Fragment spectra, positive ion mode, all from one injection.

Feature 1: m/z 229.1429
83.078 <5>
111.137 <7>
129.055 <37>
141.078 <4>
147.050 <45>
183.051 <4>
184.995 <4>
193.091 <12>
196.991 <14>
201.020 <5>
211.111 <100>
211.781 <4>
Tentative composition C12H21O4+. This scan alone may not settle the call. Some main peaks are unassigned, so the spectrum may be mixed. Elutes at 9.3 min.

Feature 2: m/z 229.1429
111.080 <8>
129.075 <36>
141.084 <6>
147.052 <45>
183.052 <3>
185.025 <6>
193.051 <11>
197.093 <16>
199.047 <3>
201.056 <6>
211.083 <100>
Ion formula C12H21O4+; adduct and structure open. This scan alone may not settle the call. Some main peaks are unassigned, so the spectrum may be mixed. Elutes at 9.3 min.

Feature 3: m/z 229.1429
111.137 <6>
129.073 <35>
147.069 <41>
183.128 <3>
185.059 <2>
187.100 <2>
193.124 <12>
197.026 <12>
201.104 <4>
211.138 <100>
Tentative composition C12H21O4+. This scan alone may not settle the call. Some main peaks are unassigned, so the spectrum may be mixed. Elutes at 9.4 min.

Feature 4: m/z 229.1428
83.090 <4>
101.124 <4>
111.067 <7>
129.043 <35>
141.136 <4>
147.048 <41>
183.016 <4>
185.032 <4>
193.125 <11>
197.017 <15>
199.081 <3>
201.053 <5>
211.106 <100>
Tentative composition C12H21O4+. This scan alone may not settle the call. Some main peaks are unassigned, so the spectrum may be mixed. Elutes at 9.3 min.

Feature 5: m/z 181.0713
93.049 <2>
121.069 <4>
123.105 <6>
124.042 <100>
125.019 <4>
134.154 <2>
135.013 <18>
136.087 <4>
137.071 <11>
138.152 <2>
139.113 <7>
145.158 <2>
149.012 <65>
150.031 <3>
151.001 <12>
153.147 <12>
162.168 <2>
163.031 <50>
Tentative composition C7H9N4O2+. This scan alone may not settle the call. Some main peaks are unassigned, so the spectrum may be mixed. Elutes at 9.3 min.

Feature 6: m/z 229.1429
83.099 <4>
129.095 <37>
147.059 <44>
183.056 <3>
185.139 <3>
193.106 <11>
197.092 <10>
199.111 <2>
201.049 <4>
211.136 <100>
Tentative composition C12H21O4+. This scan alone may not settle the call. Elutes at 9.4 min.

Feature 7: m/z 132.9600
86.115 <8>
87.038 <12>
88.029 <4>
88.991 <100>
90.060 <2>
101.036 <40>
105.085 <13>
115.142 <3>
Likely inorganic or metal-containing ion. This scan alone may not settle the call. Elutes at 9.4 min.

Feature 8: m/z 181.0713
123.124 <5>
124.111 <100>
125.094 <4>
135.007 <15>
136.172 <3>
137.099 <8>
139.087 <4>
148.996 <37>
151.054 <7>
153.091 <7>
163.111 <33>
Tentative composition C7H9N4O2+. This scan alone may not settle the call. Some main peaks are unassigned, so the spectrum may be mixed. Elutes at 9.3 min.

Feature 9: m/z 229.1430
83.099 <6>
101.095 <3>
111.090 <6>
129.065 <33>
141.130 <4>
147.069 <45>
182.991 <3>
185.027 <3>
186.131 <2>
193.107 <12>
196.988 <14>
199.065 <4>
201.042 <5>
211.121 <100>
Tentative composition C12H21O4+. This scan alone may not settle the call. Some main peaks are unassigned, so the spectrum may be mixed. Elutes at 9.4 min.

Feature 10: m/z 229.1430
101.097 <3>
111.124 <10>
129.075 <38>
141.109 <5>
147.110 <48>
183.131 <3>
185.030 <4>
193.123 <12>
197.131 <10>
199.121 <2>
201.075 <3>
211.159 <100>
Ion formula C12H21O4+; adduct and structure open. This scan alone may not settle the call. Some main peaks are unassigned, so the spectrum may be mixed. Elutes at 9.4 min.

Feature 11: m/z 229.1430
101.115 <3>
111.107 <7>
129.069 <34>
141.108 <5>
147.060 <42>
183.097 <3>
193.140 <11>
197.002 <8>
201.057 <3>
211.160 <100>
Ion formula C12H21O4+; adduct and structure open. This scan alone may not settle the call. Some main peaks are unassigned, so the spectrum may be mixed. Elutes at 9.4 min.

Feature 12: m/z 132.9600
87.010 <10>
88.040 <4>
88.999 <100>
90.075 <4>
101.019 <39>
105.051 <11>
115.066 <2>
Likely inorganic or metal-containing ion. This scan alone may not settle the call. Elutes at 9.4 min.

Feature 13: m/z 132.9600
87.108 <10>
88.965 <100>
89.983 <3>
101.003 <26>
Likely inorganic or metal-containing ion. This scan alone may not settle the call. Elutes at 9.4 min.

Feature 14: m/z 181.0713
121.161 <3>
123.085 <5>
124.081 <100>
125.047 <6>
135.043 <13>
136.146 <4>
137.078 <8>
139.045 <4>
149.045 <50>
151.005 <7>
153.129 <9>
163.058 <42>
Tentative composition C7H9N4O2+. This scan alone may not settle the call. Elutes at 9.3 min.

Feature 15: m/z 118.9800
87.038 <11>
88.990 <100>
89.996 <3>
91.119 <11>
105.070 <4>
Likely inorganic or metal-containing ion. This scan alone may not settle the call. Elutes at 9.4 min.

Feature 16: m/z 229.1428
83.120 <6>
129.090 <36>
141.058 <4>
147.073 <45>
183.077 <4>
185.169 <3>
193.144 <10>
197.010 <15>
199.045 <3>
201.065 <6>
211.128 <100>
Tentative composition C12H21O4+. This scan alone may not settle the call. Some main peaks are unassigned, so the spectrum may be mixed. Elutes at 9.3 min.

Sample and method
Source: Homo sapiens
MS platform: LTQ Orbitrap Velos (Thermo Scientific)
Preparation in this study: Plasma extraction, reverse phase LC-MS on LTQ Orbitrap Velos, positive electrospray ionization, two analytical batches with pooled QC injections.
Material: maternal plasma
Title: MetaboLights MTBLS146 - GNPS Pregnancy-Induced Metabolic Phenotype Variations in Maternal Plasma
